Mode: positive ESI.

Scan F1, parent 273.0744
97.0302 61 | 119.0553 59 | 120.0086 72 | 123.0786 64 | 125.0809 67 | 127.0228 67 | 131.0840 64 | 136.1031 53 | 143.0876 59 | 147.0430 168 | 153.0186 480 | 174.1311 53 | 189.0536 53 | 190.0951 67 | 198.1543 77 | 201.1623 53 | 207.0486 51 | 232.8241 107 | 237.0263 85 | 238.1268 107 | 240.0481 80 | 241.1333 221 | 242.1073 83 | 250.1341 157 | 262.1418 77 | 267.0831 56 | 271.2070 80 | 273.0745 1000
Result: Ion formula probably C15H13O5+. Retention time: 255 s.

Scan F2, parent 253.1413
95.0867 87 | 97.0649 55 C6H9O+ | 101.0948 84 C6H13O+ | 111.0780 74 | 119.0872 129 | 123.0454 123 | 137.0596 1000 C8H9O2+ | 138.0606 74 | 151.1132 68 | 153.0204 129 | 160.0912 119 | 170.0437 103 | 177.1029 97 | 178.0439 55 | 195.0384 81 | 203.0864 126 | 206.1508 65 | 209.1329 84 | 217.1203 268 C14H17O2+ | 217.1922 97 | 219.1093 61 | 222.1107 94 | 229.1550 103 | 235.1269 145 | 235.1742 74 | 242.1145 45 | 250.1287 77 | 253.1436 119 precursor
Result: C14H21O4+; most likely C14H20O4 as [M+H]+. No structure assigned. This scan alone may not settle the call. Retention time: 257 s.

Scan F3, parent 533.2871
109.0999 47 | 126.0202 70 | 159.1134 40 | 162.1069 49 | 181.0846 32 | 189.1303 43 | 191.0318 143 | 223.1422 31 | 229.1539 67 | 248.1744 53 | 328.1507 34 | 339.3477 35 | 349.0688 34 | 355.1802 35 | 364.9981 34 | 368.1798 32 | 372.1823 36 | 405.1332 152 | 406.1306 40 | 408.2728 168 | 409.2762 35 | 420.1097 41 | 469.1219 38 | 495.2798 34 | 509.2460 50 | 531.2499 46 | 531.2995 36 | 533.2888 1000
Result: No confident formula. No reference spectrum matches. Retention time: 257 s.

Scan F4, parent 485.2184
107.0496 189 C7H7O+ | 167.0568 132 | 171.1181 116 C10H19S+ | 172.9427 110 | 183.1119 138 | 187.1021 101 | 195.0835 101 C11H15OS+ | 199.1466 160 C15H19+ | 203.0894 110 | 209.1319 123 C16H17+ | 219.1685 116 | 225.0833 154 | 227.1443 104 C13H23OS+ | 243.1398 110 C13H23O2S+ | 253.1613 101 | 269.1913 113 C16H29OS+ | 340.9253 135 | 351.1831 129 C16H31O6S+ | 359.1453 104 | 369.2425 1000 C21H37O3S+ | 370.2410 129 | 386.8566 116 | 387.2462 481 | 388.2557 157 | 482.2308 186 | 483.2489 186 | 483.3072 160 | 485.2119 129
Result: Ion formula probably C24H37O8S+. This scan alone may not settle the call. Retention time: 258 s.

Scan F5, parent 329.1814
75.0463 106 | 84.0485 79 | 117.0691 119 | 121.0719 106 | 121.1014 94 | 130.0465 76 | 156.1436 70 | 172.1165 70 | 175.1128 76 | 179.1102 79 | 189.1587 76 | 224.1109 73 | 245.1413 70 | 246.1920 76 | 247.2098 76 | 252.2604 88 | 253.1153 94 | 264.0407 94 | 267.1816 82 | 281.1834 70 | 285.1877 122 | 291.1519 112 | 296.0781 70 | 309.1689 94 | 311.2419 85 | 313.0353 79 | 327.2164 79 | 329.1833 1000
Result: Ion formula probably C17H26N2NaO3+. Another ion of the same compound would help confirm this. Retention time: 259 s.

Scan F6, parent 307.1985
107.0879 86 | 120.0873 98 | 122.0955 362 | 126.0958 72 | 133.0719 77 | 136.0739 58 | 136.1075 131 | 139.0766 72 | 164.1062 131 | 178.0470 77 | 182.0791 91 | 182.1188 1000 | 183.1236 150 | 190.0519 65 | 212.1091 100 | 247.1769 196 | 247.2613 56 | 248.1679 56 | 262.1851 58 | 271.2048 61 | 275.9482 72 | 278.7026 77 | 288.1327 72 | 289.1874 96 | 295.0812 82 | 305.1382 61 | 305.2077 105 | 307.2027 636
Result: Ion formula probably C17H27N2O3+. This scan alone may not settle the call. Retention time: 261 s.

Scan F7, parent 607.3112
124.0747 70 C7H10NO+ | 136.0760 20 | 164.0712 36 | 180.1006 1000 C10H14NO2+ | 181.1043 119 | 182.0771 40 C4H12N3O5+ | 257.1578 22 | 303.1692 562 C17H23N2O3+ | 304.1703 146 | 315.1309 46 | 317.1495 32 | 482.2225 58 C26H32N3O6+ | 562.0895 22 | 604.3242 25 | 605.2724 20 | 605.3042 25 | 607.3099 161 precursor
Result: C33H43N4O7+; most likely C33H42N4O7 as [M+H]+. No structure assigned. Likely class: Tetrapyrroles and derivatives. Retention time: 261 s.

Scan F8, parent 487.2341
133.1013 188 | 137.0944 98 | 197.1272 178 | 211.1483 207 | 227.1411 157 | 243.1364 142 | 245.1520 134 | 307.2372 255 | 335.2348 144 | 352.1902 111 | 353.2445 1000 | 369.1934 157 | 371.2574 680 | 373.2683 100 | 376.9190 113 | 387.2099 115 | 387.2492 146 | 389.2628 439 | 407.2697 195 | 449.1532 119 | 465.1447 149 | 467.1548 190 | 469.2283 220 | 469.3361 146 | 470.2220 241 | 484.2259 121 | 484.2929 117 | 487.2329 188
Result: Ion formula probably C24H39O8S+. Much of the strong signal is not assigned to this ion. Retention time: 261 s.

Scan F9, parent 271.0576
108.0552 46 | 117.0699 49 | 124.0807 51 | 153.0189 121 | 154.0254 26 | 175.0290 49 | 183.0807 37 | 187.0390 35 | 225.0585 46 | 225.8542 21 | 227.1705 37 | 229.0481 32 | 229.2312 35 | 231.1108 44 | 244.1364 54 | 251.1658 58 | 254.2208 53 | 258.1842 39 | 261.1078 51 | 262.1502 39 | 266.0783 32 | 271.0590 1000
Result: The ion is C15H11O5+. This scan alone may not settle the call. Retention time: 262 s.

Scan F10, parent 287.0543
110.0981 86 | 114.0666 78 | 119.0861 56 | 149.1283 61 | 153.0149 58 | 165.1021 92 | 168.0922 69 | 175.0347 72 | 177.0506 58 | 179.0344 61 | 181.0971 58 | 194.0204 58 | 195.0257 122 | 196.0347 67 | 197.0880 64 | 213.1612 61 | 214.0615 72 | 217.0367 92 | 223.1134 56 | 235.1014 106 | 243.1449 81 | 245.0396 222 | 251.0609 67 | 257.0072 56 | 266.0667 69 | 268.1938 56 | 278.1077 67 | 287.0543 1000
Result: The ion is C15H11O6+. This scan alone may not settle the call. Retention time: 264 s.

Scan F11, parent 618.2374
102.0426 99 | 148.0063 167 C4H6NO3S+ | 161.1096 97 | 182.9671 94 | 184.1565 91 | 215.1409 107 | 279.1554 107 | 329.0601 110 | 350.2199 99 | 358.1456 107 | 395.2505 256 | 417.1624 125 | 439.1806 115 | 449.1453 138 | 480.2763 112 | 484.2385 204 C21H42NO7S2+ | 485.2447 97 | 498.5338 94 | 501.2570 99 | 502.2589 626 | 503.2627 128 | 504.2598 112 | 518.2783 305 C25H44NO8S+ | 519.2908 141 | 520.2701 1000 C26H43NNaO6S+ | 521.2663 365 C26H42NaO9+ | 538.2755 441 C26H45NNaO7S+ | 615.1653 94
Result: C26H45NNaO10S2+; most likely C26H45NO10S2 as [M+Na]+. No structure assigned. Likely class: Steroids and steroid derivatives. Retention time: 264 s.
Structure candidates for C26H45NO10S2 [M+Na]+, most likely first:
- 3-Sulfocholyltaurine, CC(CCC(=O)NCCS(=O)(=O)O)C1CCC2C3C(O)CC4CC(OS(=O)(=O)O)CCC4(C)C3CC(O)C12C: 20%
- CC(CCC(=O)NCCS(=O)(=O)O)C1CCC2C3C(OS(=O)(=O)O)CC4CC(O)CCC4(C)C3CC(O)C12C: 6%
- other: 74%

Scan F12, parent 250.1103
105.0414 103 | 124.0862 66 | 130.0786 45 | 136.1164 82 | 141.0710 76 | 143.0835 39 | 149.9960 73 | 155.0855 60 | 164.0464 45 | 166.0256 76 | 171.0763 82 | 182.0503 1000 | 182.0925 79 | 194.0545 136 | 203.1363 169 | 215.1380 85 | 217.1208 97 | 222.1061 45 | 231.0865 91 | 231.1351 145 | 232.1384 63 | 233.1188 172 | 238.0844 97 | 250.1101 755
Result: Ion formula probably C11H16N5S+. This scan alone may not settle the call. Retention time: 264 s.

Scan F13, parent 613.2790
126.0249 312 | 148.0068 202 C4H6NO3S+ | 177.1281 255 C12H17O+ | 180.1024 760 C10H14NO2+ | 181.1044 370 | 183.1121 289 C9H15N2O2+ | 201.1407 202 C10H21N2S+ | 227.1725 207 C12H23N2O2+ | 250.1090 207 C10H20NO4S+ | 299.1262 197 | 301.1186 197 | 303.1627 274 C15H27O4S+ | 304.1729 279 | 315.0467 221 | 319.2392 289 | 337.2545 375 | 348.0645 212 | 395.2513 274 | 462.2656 1000 | 485.2547 231 | 498.2886 250 C23H48NO6S2+ | 499.2856 216 | 502.2618 317 | 571.2728 207 C24H47N2O9S2+ | 607.5314 231 | 610.3177 370 | 610.3702 240 | 611.3090 245
Result: Ion formula probably C26H49N2O10S2+. Another ion of the same compound would help confirm this. Retention time: 265 s.

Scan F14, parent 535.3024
119.0853 26 C9H11+ | 121.1016 45 C9H13+ | 126.0205 83 C2H8NO3S+ | 137.0949 26 C9H13O+ | 148.0037 42 | 162.1107 27 C7H16NO3+ | 171.1158 35 C13H15+ | 249.1852 95 | 323.1988 26 | 351.2133 31 | 374.1916 54 | 409.3144 70 C21H45O7+ | 410.2381 27 | 410.2909 132 | 411.2917 51 | 413.2568 33 C19H41O7S+ | 448.2821 27 | 462.2578 33 | 463.2548 27 | 480.2808 35 | 498.2866 61 | 502.2562 31 | 514.1545 27 | 516.2924 33 | 520.2579 54 | 533.2571 39 | 533.3293 30 | 535.3032 1000 precursor
Result: C25H47N2O8S+; most likely C25H46N2O8S as [M+H]+. No structure assigned. This scan alone may not settle the call. Retention time: 268 s.
Structure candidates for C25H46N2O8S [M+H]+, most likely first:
- C[N+](C)(C)CC(CC(=O)[O-])OC(=O)CCCCCCCC=CCCCCCC(=O)NCCS(=O)(=O)O (in silico): 15%
- other: 85%

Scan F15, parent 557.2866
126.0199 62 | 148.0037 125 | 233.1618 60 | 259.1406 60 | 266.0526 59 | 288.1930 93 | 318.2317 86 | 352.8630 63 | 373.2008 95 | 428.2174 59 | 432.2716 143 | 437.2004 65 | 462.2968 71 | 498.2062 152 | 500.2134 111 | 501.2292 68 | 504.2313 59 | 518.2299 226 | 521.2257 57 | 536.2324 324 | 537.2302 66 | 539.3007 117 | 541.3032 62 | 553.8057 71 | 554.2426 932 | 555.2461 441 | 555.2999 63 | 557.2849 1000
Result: Ion formula probably C30H46KO7+. Another ion of the same compound would help confirm this. Much of the strong signal is not assigned to this ion. Retention time: 269 s.

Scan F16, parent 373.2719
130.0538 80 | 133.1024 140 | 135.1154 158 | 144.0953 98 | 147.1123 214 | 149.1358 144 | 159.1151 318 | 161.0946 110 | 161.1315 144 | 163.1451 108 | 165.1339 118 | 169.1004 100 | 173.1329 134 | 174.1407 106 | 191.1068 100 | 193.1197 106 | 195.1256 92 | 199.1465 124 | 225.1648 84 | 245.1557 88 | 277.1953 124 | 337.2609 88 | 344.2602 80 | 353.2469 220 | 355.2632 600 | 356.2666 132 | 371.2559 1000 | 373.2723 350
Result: The ion is C24H37O3+. Retention time: 273 s.

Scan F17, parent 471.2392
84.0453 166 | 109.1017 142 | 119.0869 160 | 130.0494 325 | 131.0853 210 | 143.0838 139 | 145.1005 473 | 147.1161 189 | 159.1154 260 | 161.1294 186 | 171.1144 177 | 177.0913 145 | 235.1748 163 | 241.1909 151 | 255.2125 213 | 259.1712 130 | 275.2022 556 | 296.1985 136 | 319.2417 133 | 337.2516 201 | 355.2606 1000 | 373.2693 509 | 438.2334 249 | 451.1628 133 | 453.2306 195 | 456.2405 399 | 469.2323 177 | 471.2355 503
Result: Ion formula probably C24H39O7S+. Retention time: 273 s.

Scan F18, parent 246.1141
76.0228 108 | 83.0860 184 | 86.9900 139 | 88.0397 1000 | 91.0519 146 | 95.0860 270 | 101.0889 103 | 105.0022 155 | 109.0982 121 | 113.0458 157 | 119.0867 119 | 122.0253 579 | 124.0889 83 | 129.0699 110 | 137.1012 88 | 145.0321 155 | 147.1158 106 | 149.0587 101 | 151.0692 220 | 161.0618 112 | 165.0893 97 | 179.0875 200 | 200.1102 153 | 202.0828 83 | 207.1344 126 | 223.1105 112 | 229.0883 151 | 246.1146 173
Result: Mass differences fit NH3 to 229.0883. Ranked ion formulas (unconfirmed): C11H20NO3S+, score 0.84. The first would be C11H19NO3S as [M+H]+. If C11H20NO3S+: main product ions: 229.0883 C11H17O3S+, 200.1102 C10H18NOS+, 165.0893 C10H13O2+, 161.0618 C7H13O2S+, 149.0587 C9H9O2+, 147.1158 C11H15+, 145.0321 C6H9O2S+, 129.0699 C10H9+, 122.0253 C3H8NO2S+, 95.0860 C7H11+, 88.0397 C3H6NO2+, 86.9900 C3H3OS+, 83.0860 C6H11+. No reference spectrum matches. Retention time: 274 s.

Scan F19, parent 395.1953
120.0764 32 | 124.0751 55 C7H10NO+ | 130.0520 46 | 145.1004 38 C11H13+ | 161.1397 28 | 164.0700 50 C9H10NO2+ | 168.0793 44 C12H10N+ | 189.0218 28 | 198.0887 101 C13H12NO+ | 199.0902 43 | 212.1068 80 C14H14NO+ | 226.1201 148 C15H16NO+ | 250.0233 31 | 254.1156 35 C16H16NO2+ | 270.1140 27 | 271.1191 593 | 272.1278 461 C16H18NO3+ | 273.1296 52 | 295.2176 42 C20H27N2+ | 301.1663 30 | 333.1761 27 | 337.2006 29 | 343.2080 33 | 356.8984 38 | 375.1568 29 | 379.1791 29 | 393.2207 45 | 395.1964 1000 precursor
Result: Ion formula probably C23H27N2O4+. Retention time: 275 s.

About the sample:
Organism or sample type: Mus musculus
MS platform: maXis
Study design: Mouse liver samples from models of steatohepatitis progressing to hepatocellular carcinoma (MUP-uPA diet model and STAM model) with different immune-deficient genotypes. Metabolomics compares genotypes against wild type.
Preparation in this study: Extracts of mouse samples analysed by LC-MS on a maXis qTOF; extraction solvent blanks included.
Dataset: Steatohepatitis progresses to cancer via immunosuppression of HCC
